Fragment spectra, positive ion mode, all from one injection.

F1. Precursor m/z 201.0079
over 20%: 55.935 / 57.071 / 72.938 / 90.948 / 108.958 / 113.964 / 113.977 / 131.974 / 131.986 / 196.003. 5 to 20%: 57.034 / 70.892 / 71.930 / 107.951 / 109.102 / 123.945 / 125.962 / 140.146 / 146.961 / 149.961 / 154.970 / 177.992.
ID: Likely inorganic or metal-containing ion. Retention 441 s.

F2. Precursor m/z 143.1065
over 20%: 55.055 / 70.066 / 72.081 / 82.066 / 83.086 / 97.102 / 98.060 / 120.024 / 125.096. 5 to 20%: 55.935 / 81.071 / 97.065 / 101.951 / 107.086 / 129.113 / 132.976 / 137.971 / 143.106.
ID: Mass differences fit H2O to 125.096, 2 H2O to 107.086, CH2O2 to 97.102, C2H4O2 to 83.086. By mass alone: 125.096 C8H13O+, 98.060 C5H8NO+, 97.102 C7H13+, 97.065 C6H9O+, 83.086 C6H11+, 82.066 C5H8N+. Retention 415 s.

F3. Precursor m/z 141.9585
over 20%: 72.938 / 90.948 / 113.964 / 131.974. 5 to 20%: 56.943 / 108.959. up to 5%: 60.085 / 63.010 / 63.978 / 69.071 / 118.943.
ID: Likely inorganic or metal-containing ion. Retention 420 s.

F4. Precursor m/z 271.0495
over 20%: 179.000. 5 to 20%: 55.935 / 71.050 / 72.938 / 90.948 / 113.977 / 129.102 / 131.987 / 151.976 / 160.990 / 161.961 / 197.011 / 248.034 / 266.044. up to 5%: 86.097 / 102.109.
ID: Reads as iron adduct ion (FeC10H17NO4+). Retention 441 s.

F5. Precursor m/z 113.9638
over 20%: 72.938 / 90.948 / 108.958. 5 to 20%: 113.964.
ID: Reads as iron adduct ion (FeC2H4NO+). Retention 422 s.

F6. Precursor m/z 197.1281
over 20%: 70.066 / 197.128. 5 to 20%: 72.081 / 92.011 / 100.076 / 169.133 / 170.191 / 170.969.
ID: C10H17N2O2+; most likely C10H16N2O2 as [M+H]+. No structure assigned. Retention 429 s.
Possible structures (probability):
- H-Pro-Val-OH, CC(C)C(NC(=O)C1CCCN1)C(=O)O as [M+H-H2O]+, p=16%
- CCCC1NC(=O)C2CCCN2C1=O as [M+H]+, p=10%
- not listed, p=74%
Peaks:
- 197.128 precursor
- 100.076 C5H10NO+ (loss of C5H7NO)
- 72.081 C4H10N+
- 70.066 C4H8N+

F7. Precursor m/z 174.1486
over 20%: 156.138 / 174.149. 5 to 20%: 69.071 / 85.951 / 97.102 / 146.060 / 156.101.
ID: Tentatively 9-aminononanoic acid, NCCCCCCCCC(=O)O (C9H19NO2, [M+H]+). Retention 430 s.
Possible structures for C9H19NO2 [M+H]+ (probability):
- 9-aminononanoic acid, NCCCCCCCCC(=O)O, p=64%
- not listed, p=36%
Peaks:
- 174.149 precursor
- 156.138 C9H18NO+ (loss of H2O)
- 97.102 C7H13+ (loss of C2H7NO2)
- 69.071 C5H9+

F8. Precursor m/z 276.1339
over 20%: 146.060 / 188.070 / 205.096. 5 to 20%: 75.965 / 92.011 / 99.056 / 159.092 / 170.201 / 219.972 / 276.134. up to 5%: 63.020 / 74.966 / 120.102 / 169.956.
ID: [M+H]+ of C14H17N3O3; a weak lead is Alanyl-tryptophan, CC(N)C(=O)NC(Cc1c[nH]c2ccccc12)C(=O)O or something close to it. Likely class: Carboxylic acids and derivatives. A better scan would help confirm this. Retention 431 s.
Possible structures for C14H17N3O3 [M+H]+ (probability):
- Alanyl-tryptophan, CC(N)C(=O)NC(Cc1c[nH]c2ccccc12)C(=O)O, p=69%
- not listed, p=31%
Peaks:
- 276.134 precursor
- 188.070 C11H10NO2+ (loss of C3H8N2O)
- 159.092 C10H11N2+
- 146.060 C9H8NO+
- 99.056 C4H7N2O+

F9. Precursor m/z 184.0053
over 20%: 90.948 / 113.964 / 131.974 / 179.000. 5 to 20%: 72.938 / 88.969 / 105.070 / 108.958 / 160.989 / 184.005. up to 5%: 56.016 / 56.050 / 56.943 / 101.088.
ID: Likely inorganic or metal-containing ion. Retention 442 s.

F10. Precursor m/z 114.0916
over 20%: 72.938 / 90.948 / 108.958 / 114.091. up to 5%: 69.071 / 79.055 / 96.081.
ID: Tentative composition C6H12NO+. Some main peaks are unassigned, so the spectrum may be mixed. Retention 439 s.

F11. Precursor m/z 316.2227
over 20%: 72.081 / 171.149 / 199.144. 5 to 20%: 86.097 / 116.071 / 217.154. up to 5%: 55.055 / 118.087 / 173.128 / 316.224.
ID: [M+H]+ of C15H29N3O4; probably CC(C)C(N)C(=O)NC(C(=O)NC(C(=O)O)C(C)C)C(C)C or a near isomer. Likely class: Polypeptides. Retention 417 s.
Possible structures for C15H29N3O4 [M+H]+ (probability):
- CC(C)C(N)C(=O)NC(C(=O)NC(C(=O)O)C(C)C)C(C)C, p=71%
- not listed, p=29%
Peaks:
- 316.224 precursor
- 199.144 C10H19N2O2+
- 173.128 C8H17N2O2+
- 171.149 C9H19N2O+
- 116.071 C5H10NO2+
- 86.097 C5H12N+
- 72.081 C4H10N+

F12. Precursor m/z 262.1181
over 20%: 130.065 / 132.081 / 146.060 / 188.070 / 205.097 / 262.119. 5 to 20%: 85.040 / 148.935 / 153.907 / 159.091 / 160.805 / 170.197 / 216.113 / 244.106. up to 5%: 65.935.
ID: [M+H]+ of C13H15N3O3; a weak lead is Glycyl-tryptophan, NCC(=O)NC(Cc1c[nH]c2ccccc12)C(=O)O or something close to it. Likely class: Carboxylic acids and derivatives. Retention 422 s.
Possible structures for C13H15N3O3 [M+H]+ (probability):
- Glycyl-tryptophan, NCC(=O)NC(Cc1c[nH]c2ccccc12)C(=O)O, p=66%
- not listed, p=34%
Peaks:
- 262.119 precursor
- 216.113 C12H14N3O+ (loss of CH2O2)
- 205.097 C11H13N2O2+ (loss of C2H3NO)
- 188.070 C11H10NO2+ (loss of C2H6N2O)
- 159.091 C10H11N2+
- 146.060 C9H8NO+
- 132.081 C9H10N+
- 130.065 C9H8N+
- 85.040 C3H5N2O+

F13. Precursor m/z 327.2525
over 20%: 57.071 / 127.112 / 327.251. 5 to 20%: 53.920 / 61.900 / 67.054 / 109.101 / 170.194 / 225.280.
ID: Tentative composition C19H35O4+. Retention 418 s.
Peaks:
- 327.251 precursor
- 127.112 C8H15O+
- 109.101 C8H13+
- 67.054 C5H7+
- 57.071 C4H9+

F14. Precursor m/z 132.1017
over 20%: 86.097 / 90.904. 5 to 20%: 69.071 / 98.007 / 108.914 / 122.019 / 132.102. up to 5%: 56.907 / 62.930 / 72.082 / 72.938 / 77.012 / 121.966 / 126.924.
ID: [M+H]+ of C6H13NO2; a weak lead is Leucine, CC(C)CC(N)C(=O)O or something close to it. Likely class: Carboxylic acids and derivatives. Retention 425 s.
Possible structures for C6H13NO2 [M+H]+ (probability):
- Leucine, CC(C)CC(N)C(=O)O, p=56%
- Isoleucine, CCC(C)C(N)C(=O)O, p=10%
- not listed, p=34%
Peaks:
- 132.102 precursor
- 86.097 C5H12N+ (loss of CH2O2)
- 69.071 C5H9+ (loss of CH5NO2)

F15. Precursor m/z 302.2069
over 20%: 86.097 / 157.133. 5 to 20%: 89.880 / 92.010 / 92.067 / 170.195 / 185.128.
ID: [M+H]+ of C14H27N3O4; a weak lead is Ala-Ile-Val, CCC(C)C(NC(=O)C(C)N)C(=O)NC(C(=O)O)C(C)C or something close to it. Retention 436 s.
Possible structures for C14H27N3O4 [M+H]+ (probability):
- Ala-Ile-Val, CCC(C)C(NC(=O)C(C)N)C(=O)NC(C(=O)O)C(C)C, p=57%
- Ala-Leu-Val, CC(C)CC(NC(=O)C(C)N)C(=O)NC(C(=O)O)C(C)C, p=6%
- not listed, p=37%
Peaks:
- 185.128 C9H17N2O2+
- 157.133 C8H17N2O+
- 86.097 C5H12N+

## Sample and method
Instrument: Q Exactive
Study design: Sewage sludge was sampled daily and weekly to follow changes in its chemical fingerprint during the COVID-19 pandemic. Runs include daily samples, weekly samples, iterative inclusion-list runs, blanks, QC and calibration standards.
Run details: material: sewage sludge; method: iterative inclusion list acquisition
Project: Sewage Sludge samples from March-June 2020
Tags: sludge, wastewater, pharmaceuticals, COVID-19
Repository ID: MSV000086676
